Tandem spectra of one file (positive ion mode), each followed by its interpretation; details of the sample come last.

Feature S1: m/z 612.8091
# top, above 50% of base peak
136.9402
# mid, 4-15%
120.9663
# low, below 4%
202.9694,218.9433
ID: Reads as inorganic or metal-containing ion. (p = 0.65).

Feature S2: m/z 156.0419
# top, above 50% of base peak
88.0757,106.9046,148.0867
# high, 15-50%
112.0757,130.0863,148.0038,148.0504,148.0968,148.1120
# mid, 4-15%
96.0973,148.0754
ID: By mass alone: 88.0757 C4H10NO+. No formula scored well. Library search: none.

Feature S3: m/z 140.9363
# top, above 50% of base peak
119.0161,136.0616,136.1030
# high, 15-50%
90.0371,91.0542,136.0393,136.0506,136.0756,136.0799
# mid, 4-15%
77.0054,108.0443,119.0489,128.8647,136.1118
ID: No formula scored well. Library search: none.

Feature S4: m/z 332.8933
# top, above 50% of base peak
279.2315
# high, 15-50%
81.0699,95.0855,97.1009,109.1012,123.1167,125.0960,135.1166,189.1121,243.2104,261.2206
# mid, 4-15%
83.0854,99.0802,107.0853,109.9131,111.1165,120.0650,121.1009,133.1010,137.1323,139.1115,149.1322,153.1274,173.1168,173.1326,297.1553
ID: By mass alone: 123.1167 C9H15+, 121.1009 C9H13+, 109.1012 C8H13+, 107.0853 C8H11+, 97.1009 C7H13+, 95.0855 C7H11+, 83.0854 C6H11+, 81.0699 C6H9+. No formula scored well. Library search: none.

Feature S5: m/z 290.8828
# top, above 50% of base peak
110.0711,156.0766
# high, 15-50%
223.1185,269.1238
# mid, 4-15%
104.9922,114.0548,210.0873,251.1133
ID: No formula scored well. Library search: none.

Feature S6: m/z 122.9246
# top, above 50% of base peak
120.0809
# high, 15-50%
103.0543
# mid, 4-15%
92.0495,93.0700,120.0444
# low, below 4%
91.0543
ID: No formula scored well. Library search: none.

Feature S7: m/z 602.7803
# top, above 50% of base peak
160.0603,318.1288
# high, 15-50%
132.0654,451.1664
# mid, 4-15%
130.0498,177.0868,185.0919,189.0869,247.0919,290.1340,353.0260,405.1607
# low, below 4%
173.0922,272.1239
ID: By mass alone: 132.0654 C5H10NO3+, 130.0498 C5H8NO3+. No formula scored well. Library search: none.

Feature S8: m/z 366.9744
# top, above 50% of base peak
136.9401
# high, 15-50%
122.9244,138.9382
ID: Reads as inorganic or metal-containing ion. (p = 0.65).
